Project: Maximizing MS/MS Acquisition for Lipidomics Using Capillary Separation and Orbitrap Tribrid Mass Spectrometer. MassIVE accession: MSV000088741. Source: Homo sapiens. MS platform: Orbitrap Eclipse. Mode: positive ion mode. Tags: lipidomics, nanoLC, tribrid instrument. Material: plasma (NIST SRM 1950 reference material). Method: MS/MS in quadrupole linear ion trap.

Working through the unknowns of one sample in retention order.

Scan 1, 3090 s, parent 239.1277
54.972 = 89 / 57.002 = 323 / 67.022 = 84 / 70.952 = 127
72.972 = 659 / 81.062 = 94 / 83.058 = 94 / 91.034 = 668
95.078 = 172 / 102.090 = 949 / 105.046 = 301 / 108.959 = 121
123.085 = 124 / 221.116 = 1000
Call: Ion formula probably C13H19O4+.

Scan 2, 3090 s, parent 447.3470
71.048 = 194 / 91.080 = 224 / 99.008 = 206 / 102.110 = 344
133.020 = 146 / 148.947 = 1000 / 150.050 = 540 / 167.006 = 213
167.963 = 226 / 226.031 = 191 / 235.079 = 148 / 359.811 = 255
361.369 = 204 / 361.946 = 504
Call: Ion formula probably C28H47O4+. Much of the strong signal is not assigned to this ion.

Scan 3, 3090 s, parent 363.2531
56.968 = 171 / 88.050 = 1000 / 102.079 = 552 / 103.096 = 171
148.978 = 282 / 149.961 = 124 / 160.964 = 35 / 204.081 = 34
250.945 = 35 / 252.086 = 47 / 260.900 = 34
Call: Ion formula probably C22H35O4+. This scan alone may not settle the call. Much of the strong signal is not assigned to this ion.

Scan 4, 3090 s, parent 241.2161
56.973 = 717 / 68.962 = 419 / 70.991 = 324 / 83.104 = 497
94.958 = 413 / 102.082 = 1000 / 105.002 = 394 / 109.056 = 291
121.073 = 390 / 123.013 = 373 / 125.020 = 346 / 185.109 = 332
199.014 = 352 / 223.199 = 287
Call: Ion formula probably C15H29O2+. Much of the strong signal is not assigned to this ion.

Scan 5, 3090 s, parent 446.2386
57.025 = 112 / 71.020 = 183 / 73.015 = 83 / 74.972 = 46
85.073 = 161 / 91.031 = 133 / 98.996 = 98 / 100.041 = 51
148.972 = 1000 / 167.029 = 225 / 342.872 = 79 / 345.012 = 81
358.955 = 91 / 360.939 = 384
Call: Ion formula probably C21H36NO9+.

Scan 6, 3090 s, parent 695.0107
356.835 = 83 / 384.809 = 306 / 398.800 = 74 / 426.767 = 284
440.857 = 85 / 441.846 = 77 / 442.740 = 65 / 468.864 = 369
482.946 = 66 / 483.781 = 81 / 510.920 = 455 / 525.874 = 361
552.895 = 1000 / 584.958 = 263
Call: Reads as inorganic or metal-containing ion. (p = 0.65)

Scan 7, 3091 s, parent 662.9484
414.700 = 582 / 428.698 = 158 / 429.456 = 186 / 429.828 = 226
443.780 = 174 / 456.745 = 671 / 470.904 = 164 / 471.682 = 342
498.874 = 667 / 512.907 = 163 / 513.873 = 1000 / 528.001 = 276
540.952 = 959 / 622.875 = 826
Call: Reads as inorganic or metal-containing ion. (p = 0.65)

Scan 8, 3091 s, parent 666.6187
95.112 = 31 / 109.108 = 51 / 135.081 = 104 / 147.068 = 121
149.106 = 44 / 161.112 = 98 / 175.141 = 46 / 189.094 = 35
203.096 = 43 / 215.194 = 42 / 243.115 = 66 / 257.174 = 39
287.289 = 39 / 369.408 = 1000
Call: Tentatively the lipid CE 18:2 (C45H76O2, [M+NH4]+). This scan alone may not settle the call. (p = 0.52).
Annotated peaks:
- 135.081 = C9H11O+
- 369.408 = C25H53O+

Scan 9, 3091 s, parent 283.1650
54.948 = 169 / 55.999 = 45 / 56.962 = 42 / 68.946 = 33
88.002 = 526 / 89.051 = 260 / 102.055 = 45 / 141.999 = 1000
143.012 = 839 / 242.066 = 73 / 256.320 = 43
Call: Ion formula probably C14H23N2O4+. This scan alone may not settle the call. Much of the strong signal is not assigned to this ion.

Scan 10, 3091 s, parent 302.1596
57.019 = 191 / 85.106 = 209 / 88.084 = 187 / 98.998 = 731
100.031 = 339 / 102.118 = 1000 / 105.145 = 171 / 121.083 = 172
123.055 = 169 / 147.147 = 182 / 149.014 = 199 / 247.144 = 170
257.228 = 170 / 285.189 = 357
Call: Ion formula probably C14H24NO6+. This scan alone may not settle the call. Much of the strong signal is not assigned to this ion.

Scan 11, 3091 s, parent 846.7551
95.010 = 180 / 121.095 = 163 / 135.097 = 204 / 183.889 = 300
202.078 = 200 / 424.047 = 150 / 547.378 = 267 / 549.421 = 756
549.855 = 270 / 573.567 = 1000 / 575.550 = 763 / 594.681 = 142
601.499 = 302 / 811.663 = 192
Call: Ion formula probably C53H100NO6+. Much of the strong signal is not assigned to this ion.

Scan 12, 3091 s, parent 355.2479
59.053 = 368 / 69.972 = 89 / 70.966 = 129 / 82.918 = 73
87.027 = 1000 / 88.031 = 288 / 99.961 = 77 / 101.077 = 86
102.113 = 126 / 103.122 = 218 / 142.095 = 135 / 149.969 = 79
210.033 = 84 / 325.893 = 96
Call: Ion formula probably C20H35O5+. This ion alone may not settle the call.

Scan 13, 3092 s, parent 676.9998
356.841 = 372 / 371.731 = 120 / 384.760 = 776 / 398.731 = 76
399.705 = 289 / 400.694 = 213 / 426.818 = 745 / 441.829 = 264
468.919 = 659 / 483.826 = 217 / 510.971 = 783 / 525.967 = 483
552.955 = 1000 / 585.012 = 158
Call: Reads as inorganic or metal-containing ion. (p = 0.65)

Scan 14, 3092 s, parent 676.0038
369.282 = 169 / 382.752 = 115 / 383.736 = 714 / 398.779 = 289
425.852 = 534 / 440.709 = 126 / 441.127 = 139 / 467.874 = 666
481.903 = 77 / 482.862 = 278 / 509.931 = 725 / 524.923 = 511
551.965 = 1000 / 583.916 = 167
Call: Reads as inorganic or metal-containing ion. (p = 0.65)

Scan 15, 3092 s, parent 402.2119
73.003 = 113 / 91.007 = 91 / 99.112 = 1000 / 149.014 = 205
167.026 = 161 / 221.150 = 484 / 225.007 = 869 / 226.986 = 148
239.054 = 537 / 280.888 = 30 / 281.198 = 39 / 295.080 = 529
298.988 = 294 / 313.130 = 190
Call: Reads as siloxane background ion. This scan alone may not settle the call. (p = 0.93)
